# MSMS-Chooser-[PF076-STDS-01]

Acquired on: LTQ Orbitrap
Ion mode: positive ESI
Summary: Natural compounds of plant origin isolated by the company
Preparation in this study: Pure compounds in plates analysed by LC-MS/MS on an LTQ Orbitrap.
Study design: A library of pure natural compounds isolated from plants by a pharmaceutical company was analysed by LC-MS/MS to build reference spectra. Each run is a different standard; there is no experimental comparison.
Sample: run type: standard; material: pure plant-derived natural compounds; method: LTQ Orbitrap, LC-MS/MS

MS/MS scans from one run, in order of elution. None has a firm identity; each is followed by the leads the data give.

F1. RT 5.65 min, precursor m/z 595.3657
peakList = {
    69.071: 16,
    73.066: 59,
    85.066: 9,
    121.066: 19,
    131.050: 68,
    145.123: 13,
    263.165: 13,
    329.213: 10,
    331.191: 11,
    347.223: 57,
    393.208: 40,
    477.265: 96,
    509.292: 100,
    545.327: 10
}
Low-mass fragments fit 69.071 C5H9+. Tentative formulas, best first: C36H51O7+ (94% of fragment height).

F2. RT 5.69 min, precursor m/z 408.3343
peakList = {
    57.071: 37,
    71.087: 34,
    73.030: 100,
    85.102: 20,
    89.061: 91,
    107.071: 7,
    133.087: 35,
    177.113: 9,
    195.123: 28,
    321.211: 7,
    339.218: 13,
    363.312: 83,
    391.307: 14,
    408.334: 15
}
[M+NH4]+ of C21H42O6; a weak lead is 2-[2-[2-(2-dodecoxyethoxy)ethoxy]ethoxy]ethyl formate, CCCCCCCCCCCCOCCOCCOCCOCCOC=O or something close to it. Likely class: Carboxylic acids and derivatives.
Structure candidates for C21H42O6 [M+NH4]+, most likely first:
2-[2-[2-(2-dodecoxyethoxy)ethoxy]ethoxy]ethyl formate, CCCCCCCCCCCCOCCOCCOCCOCCOC=O: 0.69
other: 0.31
Fragment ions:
57.071 C4H9+
71.087 C5H11+
73.030 C3H5O2+
85.102 C6H13+
107.071 C4H11O3+
195.123 C8H19O5+
363.312 C20H43O5+ (CH3NO lost)
391.307 C21H43O6+ (NH3 lost)
408.334 C21H46NO6+ (precursor)

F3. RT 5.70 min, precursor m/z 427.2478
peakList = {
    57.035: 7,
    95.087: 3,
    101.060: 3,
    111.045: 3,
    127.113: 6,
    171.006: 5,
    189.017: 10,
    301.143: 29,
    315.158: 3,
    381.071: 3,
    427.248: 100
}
C24H36NaO5+; most likely C24H36O5 as [M+Na]+. No structure assigned. Likely class: Benzene and substituted derivatives.
Structure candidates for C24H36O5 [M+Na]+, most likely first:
2-O-octanoyl 1-O-octyl benzene-1,2-dicarboxylate, CCCCCCCCOC(=O)c1ccccc1C(=O)OC(=O)CCCCCCC: 0.11
CCCCC(CC)COC(=O)c1ccccc1C(=O)OCC(CC)CCC(C)=O (in silico): 0.06
other: 0.83
Fragment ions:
57.035 C3H5O+
95.087 C7H11+
101.060 C5H9O2+
111.045 C6H7O2+
127.113 C8H15O+
189.017 C8H6NaO4+
427.248 C24H36NaO5+ (precursor)

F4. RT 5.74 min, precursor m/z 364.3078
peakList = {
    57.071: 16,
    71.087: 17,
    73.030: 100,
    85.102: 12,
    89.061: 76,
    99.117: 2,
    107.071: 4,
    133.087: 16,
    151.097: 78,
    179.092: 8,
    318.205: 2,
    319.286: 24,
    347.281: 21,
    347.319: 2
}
Likely 2-[2-(2-dodecoxyethoxy)ethoxy]ethyl formate, CCCCCCCCCCCCOCCOCCOCCOC=O or a close isomer (C19H38O5, [M+NH4]+). Likely class: Carboxylic acids and derivatives.
Structure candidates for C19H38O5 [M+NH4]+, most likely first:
2-[2-(2-dodecoxyethoxy)ethoxy]ethyl formate, CCCCCCCCCCCCOCCOCCOCCOC=O: 0.72
other: 0.28
Fragment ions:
57.071 C4H9+
71.087 C5H11+
73.030 C3H5O2+
85.102 C6H13+
151.097 C6H15O4+
179.092 C7H15O5+
319.286 C18H39O4+ (CH3NO lost)
347.281 C19H39O5+ (NH3 lost)

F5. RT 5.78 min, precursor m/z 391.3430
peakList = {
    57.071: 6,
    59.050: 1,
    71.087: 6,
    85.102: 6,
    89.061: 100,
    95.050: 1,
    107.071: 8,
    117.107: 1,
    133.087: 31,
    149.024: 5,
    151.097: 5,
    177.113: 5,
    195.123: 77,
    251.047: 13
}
Likely 2-[2-[2-(2-tetradecoxyethoxy)ethoxy]ethoxy]ethanol, CCCCCCCCCCCCCCOCCOCCOCCOCCO or a close isomer (C22H46O5, [M+H]+). Likely class: Organooxygen compounds.
Structure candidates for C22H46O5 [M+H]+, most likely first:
2-[2-[2-(2-tetradecoxyethoxy)ethoxy]ethoxy]ethanol, CCCCCCCCCCCCCCOCCOCCOCCOCCO: 0.71
other: 0.29
Fragment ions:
57.071 C4H9+
71.087 C5H11+
85.102 C6H13+
107.071 C4H11O3+
151.097 C6H15O4+
195.123 C8H19O5+

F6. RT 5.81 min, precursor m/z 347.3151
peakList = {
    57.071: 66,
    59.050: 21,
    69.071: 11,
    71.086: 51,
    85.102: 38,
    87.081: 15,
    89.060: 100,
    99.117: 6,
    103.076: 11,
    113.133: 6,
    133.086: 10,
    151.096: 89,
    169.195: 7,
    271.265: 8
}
[M+H]+ of C20H42O4; a weak lead is 2-[2-(2-tetradecoxyethoxy)ethoxy]ethanol, CCCCCCCCCCCCCCOCCOCCOCCO or something close to it. Likely class: Organooxygen compounds.
Structure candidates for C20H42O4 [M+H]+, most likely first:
2-[2-(2-tetradecoxyethoxy)ethoxy]ethanol, CCCCCCCCCCCCCCOCCOCCOCCO: 0.69
other: 0.31
Fragment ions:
57.071 C4H9+
59.050 C3H7O+
69.071 C5H9+
71.086 C5H11+
85.102 C6H13+
87.081 C5H11O+
99.117 C7H15+
103.076 C5H11O2+
113.133 C8H17+
151.096 C6H15O4+
169.195 C12H25+
271.265 C17H35O2+ (C3H8O2 lost)

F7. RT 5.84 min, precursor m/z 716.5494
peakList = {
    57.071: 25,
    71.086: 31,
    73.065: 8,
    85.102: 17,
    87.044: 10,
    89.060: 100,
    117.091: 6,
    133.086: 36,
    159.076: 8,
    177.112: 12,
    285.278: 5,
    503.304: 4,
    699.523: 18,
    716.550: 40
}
[M+NH4]+ of C36H74O12; a weak lead is CCCCCCCCCCCCCCOCCOCCOCCOCCOCCOCCOCCOCCOCCOCCOCCO or something close to it.
Structure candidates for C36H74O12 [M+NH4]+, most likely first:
CCCCCCCCCCCCCCOCCOCCOCCOCCOCCOCCOCCOCCOCCOCCOCCO: 0.55
other: 0.45
Fragment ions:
57.071 C4H9+
71.086 C5H11+
73.065 C4H9O+
85.102 C6H13+
87.044 C4H7O2+
89.060 C4H9O2+
117.091 C6H13O2+
133.086 C6H13O3+
177.112 C8H17O4+
285.278 C18H37O2+
699.523 C36H75O12+ (NH3 lost)
716.550 C36H78NO12+ (precursor)

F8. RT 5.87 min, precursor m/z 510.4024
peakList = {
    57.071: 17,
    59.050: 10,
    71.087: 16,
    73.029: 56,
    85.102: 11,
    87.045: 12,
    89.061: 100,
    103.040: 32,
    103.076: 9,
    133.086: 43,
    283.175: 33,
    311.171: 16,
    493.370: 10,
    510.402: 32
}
Best ion formula, uncertain: C26H56NO8+.
Fragment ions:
57.071 C4H9+
59.050 C3H7O+
71.087 C5H11+
73.029 C3H5O2+
85.102 C6H13+
87.045 C4H7O2+
89.061 C4H9O2+
103.040 C4H7O3+
103.076 C5H11O2+
133.086 C6H13O3+
283.175 C12H27O7+
311.171 C13H27O8+
510.402 C26H56NO8+ (precursor)

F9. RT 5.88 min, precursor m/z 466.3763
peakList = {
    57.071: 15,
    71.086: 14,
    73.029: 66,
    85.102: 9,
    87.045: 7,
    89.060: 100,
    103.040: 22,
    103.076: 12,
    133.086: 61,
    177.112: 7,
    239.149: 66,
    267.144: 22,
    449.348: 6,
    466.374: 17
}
C24H52NO7+; most likely C24H48O7 as [M+NH4]+. No structure assigned. Likely class: Carboxylic acids and derivatives.
Structure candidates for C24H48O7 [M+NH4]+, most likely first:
CCCCCCCCCCCCCC(=O)OCCOCCOCCOCCOCCO: 0.07
CCCCCCCCCCCCCOCCOCCOCCOCCOCCOC=O (in silico): 0.07
CCCCCCCCCCCCOCCOCCOCCOCCOCCOC(C)=O: 0.04
other: 0.82
Fragment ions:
57.071 C4H9+
71.086 C5H11+
73.029 C3H5O2+
85.102 C6H13+
87.045 C4H7O2+
103.040 C4H7O3+
103.076 C5H11O2+
239.149 C10H23O6+
267.144 C11H23O7+
449.348 C24H49O7+ (NH3 lost)
466.374 C24H52NO7+ (precursor)

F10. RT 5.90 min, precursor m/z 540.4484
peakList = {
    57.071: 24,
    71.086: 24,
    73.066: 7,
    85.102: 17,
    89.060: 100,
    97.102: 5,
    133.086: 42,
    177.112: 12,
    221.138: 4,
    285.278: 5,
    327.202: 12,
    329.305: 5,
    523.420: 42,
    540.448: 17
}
[M+NH4]+ of C28H58O8; a weak lead is CCCCCCCCCCCCCCOCCOCCOCCOCCOCCOCCOCCO or something close to it. Likely class: Organooxygen compounds.
Structure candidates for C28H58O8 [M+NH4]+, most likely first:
CCCCCCCCCCCCCCOCCOCCOCCOCCOCCOCCOCCO: 0.51
other: 0.49
Fragment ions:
57.071 C4H9+
71.086 C5H11+
73.066 C4H9O+
85.102 C6H13+
97.102 C7H13+
285.278 C18H37O2+
327.202 C14H31O8+
523.420 C28H59O8+ (NH3 lost)
540.448 C28H62NO8+ (precursor)

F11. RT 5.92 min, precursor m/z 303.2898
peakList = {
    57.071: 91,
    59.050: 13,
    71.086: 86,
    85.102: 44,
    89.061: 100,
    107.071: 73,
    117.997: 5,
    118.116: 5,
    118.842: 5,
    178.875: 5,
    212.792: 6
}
[M+H]+ of C18H38O3; a weak lead is 2-(2-tetradecoxyethoxy)ethanol, CCCCCCCCCCCCCCOCCOCCO or something close to it. Likely class: Organooxygen compounds.
Structure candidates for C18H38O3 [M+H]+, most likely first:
2-(2-tetradecoxyethoxy)ethanol, CCCCCCCCCCCCCCOCCOCCO: 0.57
other: 0.43
Fragment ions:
57.071 C4H9+
59.050 C3H7O+
71.086 C5H11+
85.102 C6H13+
107.071 C4H11O3+

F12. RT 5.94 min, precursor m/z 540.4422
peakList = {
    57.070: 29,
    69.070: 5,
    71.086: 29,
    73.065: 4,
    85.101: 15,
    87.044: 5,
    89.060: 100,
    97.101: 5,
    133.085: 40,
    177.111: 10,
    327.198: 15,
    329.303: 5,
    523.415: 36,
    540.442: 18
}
[M+NH4]+ of C28H58O8; a weak lead is CCCCCCCCCCCCCCOCCOCCOCCOCCOCCOCCOCCO or something close to it.
Structure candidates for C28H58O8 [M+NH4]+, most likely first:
CCCCCCCCCCCCCCOCCOCCOCCOCCOCCOCCOCCO: 0.57
other: 0.43
Fragment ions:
57.070 C4H9+
69.070 C5H9+
71.086 C5H11+
73.065 C4H9O+
85.101 C6H13+
87.044 C4H7O2+
97.101 C7H13+

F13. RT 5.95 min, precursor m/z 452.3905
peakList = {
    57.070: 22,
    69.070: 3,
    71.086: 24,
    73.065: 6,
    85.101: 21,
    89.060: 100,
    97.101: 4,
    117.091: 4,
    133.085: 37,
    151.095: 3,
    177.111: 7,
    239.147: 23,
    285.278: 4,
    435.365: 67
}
[M+NH4]+ of C24H50O6; a weak lead is CCCCCCCCCCCCCCOCCOCCOCCOCCOCCO or something close to it. Likely class: Organooxygen compounds.
Structure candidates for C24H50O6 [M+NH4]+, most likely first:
CCCCCCCCCCCCCCOCCOCCOCCOCCOCCO: 0.54
other: 0.46
Fragment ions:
57.070 C4H9+
71.086 C5H11+
73.065 C4H9O+
85.101 C6H13+

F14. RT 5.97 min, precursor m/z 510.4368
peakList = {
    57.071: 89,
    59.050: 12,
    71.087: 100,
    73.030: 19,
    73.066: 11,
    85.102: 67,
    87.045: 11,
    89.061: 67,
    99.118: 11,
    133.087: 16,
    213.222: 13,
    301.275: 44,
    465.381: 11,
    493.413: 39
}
[M+NH4]+ of C27H56O7; a weak lead is CCCCCCCCCCCCCCCOCCOCCOCCOCCOCCOCCO or something close to it. Likely class: Organooxygen compounds.
Structure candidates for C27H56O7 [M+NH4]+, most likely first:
CCCCCCCCCCCCCCCOCCOCCOCCOCCOCCOCCO: 0.36
CCCCCCCCCCCCOCCOCCOCCOCCOCCOCCOC(C)C: 0.05
other: 0.59
Fragment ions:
57.071 C4H9+
59.050 C3H7O+
71.087 C5H11+
73.030 C3H5O2+
73.066 C4H9O+
85.102 C6H13+
87.045 C4H7O2+
99.118 C7H15+
213.222 C14H29O+
465.381 C25H53O7+ (C2H7N lost)
493.413 C27H57O7+ (NH3 lost)

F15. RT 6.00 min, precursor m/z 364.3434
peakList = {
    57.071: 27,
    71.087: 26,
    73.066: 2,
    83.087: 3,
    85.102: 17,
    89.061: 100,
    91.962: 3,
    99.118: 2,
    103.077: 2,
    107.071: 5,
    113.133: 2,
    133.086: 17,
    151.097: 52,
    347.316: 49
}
[M+NH4]+ of C20H42O4; a weak lead is 2-[2-(2-tetradecoxyethoxy)ethoxy]ethanol, CCCCCCCCCCCCCCOCCOCCOCCO or something close to it. Likely class: Organooxygen compounds.
Structure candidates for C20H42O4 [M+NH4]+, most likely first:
2-[2-(2-tetradecoxyethoxy)ethoxy]ethanol, CCCCCCCCCCCCCCOCCOCCOCCO: 0.59
other: 0.41
Fragment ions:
57.071 C4H9+
71.087 C5H11+
85.102 C6H13+
107.071 C4H11O3+
151.097 C6H15O4+
347.316 C20H43O4+ (NH3 lost)

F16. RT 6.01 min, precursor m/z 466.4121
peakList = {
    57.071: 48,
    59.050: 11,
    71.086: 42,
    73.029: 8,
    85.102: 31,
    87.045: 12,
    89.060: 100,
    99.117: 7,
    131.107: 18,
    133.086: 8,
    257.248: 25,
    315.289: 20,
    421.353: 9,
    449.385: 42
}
C25H56NO6+; most likely C25H52O6 as [M+NH4]+. No structure assigned. Likely class: Organooxygen compounds.
Structure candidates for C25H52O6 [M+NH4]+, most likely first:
CCCCCCCCCCCCOCCOCCOCCOCCOCCOC(C)C: 0.48
CCCCCCCCCCCCCCCOCCOCCOCCOCCOCCO: 0.11
CCCCCCCCCCCCOCCOCCOCCOCCOCCOCCC (in silico): 0.03
other: 0.38
Fragment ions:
57.071 C4H9+
59.050 C3H7O+
71.086 C5H11+
73.029 C3H5O2+
85.102 C6H13+
87.045 C4H7O2+
99.117 C7H15+
131.107 C7H15O2+
421.353 C23H49O6+ (C2H7N lost)
449.385 C25H53O6+ (NH3 lost)

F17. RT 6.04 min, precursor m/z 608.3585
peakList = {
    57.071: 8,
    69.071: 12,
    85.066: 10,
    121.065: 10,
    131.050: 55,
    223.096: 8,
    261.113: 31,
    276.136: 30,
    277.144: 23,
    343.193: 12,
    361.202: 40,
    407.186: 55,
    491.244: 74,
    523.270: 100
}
Low-mass fragments fit 69.071 C5H9+, 57.071 C4H9+. Tentative formulas, best first: C29H55NO10P+ (100% of fragment height); C36H50NO7+ (100% of fragment height).

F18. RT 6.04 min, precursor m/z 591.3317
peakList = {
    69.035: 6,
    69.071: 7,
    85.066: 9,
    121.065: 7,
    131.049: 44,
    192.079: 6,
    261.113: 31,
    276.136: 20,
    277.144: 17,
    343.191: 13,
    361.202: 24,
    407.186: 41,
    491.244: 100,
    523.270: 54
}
Best ion formula, uncertain: C36H47O7+.
Fragment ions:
69.035 C4H5O+
69.071 C5H9+
85.066 C5H9O+
121.065 C8H9O+
131.049 C9H7O+
261.113 C15H17O4+
277.144 C16H21O4+
343.191 C21H27O4+
361.202 C21H29O5+
407.186 C25H27O5+
491.244 C30H35O6+
523.270 C31H39O7+ (C5H8 lost)

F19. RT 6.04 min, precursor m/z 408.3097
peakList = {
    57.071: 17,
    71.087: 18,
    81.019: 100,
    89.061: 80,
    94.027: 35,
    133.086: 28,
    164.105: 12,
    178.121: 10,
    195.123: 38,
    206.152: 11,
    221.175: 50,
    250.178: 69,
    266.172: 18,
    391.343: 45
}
Best ion formula, uncertain: C22H43NNaO4+.
Fragment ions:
57.071 C4H9+
71.087 C5H11+
81.019 CH5O4+
94.027 C3H5NNaO+
164.105 C8H15NNaO+
178.121 C9H17NNaO+
206.152 C11H21NNaO+
221.175 C11H25O4+
250.178 C13H25NNaO2+
266.172 C13H25NNaO3+

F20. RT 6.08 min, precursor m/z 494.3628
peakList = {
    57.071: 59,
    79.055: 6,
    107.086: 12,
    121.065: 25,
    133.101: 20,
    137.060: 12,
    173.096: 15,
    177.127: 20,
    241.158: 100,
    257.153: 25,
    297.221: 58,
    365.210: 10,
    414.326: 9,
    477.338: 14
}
Mass differences fit NH3 to 477.338. Tentative formulas, best first: C32H48NO3+ (96% of fragment height). Assuming C32H48NO3+: main product ions: 477.338 C32H45O3+, 365.210 C24H29O3+, 297.221 C21H29O+, 257.153 C17H21O2+, 241.158 C17H21O+, 177.127 C12H17O+, 173.096 C12H13O+, 137.060 C8H9O2+, 133.101 C10H13+, 121.065 C8H9O+, 107.086 C8H11+, 79.055 C6H7+, 57.071 C4H9+.

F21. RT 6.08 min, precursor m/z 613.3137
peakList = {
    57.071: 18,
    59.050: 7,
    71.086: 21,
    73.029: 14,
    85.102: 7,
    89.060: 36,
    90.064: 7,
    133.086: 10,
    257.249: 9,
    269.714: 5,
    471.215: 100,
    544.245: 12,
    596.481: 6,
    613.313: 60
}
Low-mass fragments fit 89.060 C4H9O2+, 85.102 C6H13+, 73.029 C3H5O2+, 71.086 C5H11+, 59.050 C3H7O+, 57.071 C4H9+. Possible markers: 89.060 (polyethylene glycol unit). Tentative formulas, best first: C38H45O7+ (68% of fragment height).

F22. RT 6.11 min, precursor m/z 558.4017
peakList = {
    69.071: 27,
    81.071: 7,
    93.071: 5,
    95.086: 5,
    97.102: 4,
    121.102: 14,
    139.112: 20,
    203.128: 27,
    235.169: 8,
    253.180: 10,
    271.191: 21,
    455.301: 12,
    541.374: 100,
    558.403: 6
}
Mass differences fit NH3 to 541.374. Tentative formulas, best first: C30H56NO8+ (97% of fragment height). Top candidate: [M+NH4]+ of C30H52O8. Assuming C30H56NO8+: peaks explained: 541.374 C30H53O8+, 455.301 C25H43O7+, 271.191 C15H27O4+, 253.180 C15H25O3+, 235.169 C15H23O2+, 203.128 C10H19O4+, 139.112 C9H15O+, 121.102 C9H13+, 97.102 C7H13+, 95.086 C7H11+, 93.071 C7H9+, 81.071 C6H9+, 69.071 C5H9+.

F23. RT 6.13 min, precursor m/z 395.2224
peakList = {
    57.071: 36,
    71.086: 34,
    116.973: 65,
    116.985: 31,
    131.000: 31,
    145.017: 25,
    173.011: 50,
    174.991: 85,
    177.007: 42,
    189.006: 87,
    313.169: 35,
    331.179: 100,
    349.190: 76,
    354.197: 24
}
Low-mass fragments fit 71.086 C5H11+, 57.071 C4H9+.

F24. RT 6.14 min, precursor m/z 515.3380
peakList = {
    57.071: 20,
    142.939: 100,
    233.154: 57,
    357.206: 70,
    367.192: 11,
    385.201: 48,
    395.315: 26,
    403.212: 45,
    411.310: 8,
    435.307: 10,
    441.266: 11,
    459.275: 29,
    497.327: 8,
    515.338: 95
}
Best ion formula, uncertain: C31H47O6+.
Fragment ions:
57.071 C4H9+
233.154 C15H21O2+
357.206 C22H29O4+
385.201 C23H29O5+
395.315 C24H43O4+
403.212 C23H31O6+
411.310 C24H43O5+
441.266 C27H37O5+ (C4H10O lost)
459.275 C27H39O6+ (C4H8 lost)
497.327 C31H45O5+ (H2O lost)
515.338 C31H47O6+ (precursor)

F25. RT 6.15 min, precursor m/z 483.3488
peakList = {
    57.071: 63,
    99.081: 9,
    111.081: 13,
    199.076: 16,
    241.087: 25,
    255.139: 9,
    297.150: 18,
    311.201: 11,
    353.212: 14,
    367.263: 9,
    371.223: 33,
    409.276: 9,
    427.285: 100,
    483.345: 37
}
Best ion formula, uncertain: C31H47O4+.
Fragment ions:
57.071 C4H9+
99.081 C6H11O+
111.081 C7H11O+
199.076 C13H11O2+
241.087 C15H13O3+
255.139 C17H19O2+
297.150 C19H21O3+
311.201 C21H27O2+
353.212 C23H29O3+
367.263 C25H35O2+
371.223 C23H31O4+
409.276 C27H37O3+ (C4H10O lost)
427.285 C27H39O4+ (C4H8 lost)
483.345 C31H47O4+ (precursor)

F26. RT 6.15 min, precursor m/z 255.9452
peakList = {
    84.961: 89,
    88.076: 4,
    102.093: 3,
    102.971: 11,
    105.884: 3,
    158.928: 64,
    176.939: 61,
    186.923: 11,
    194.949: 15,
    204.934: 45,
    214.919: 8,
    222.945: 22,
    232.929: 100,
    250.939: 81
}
Likely inorganic or metal-containing ion.

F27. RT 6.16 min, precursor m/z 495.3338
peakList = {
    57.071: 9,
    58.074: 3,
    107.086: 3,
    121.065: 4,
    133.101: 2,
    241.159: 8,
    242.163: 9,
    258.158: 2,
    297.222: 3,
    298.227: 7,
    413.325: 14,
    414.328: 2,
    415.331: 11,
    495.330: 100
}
Low-mass fragments fit 107.086 C8H11+, 57.071 C4H9+.

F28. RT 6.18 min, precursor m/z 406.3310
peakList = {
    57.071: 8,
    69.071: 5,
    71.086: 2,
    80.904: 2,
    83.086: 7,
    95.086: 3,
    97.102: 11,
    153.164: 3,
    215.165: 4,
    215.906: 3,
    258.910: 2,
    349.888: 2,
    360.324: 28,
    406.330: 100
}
Best ion formula, uncertain: C25H44NO3+. Likely class: Carboxylic acids and derivatives. A better scan would help confirm this.
Fragment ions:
57.071 C4H9+
69.071 C5H9+
71.086 C5H11+
83.086 C6H11+
95.086 C7H11+
97.102 C7H13+
153.164 C11H21+
215.165 C12H23O3+
406.330 C25H44NO3+ (precursor)

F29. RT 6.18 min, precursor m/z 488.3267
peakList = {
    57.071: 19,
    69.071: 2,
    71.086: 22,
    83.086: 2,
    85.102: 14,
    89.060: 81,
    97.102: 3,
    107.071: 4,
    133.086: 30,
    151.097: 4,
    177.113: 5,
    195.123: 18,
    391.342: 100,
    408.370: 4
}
Likely CCCCCCCCCCCCCCOCCOCCOCCOCCOS(=O)(=O)O or a close isomer (C22H46O8S, [M+NH4]+).
Structure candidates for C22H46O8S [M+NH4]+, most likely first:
CCCCCCCCCCCCCCOCCOCCOCCOCCOS(=O)(=O)O: 0.73
other: 0.27
Fragment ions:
57.071 C4H9+
71.086 C5H11+
85.102 C6H13+
89.060 C4H9O2+
107.071 C4H11O3+
133.086 C6H13O3+
177.113 C8H17O4+
195.123 C8H19O5+
391.342 C22H47O5+ (H3NO3S lost)
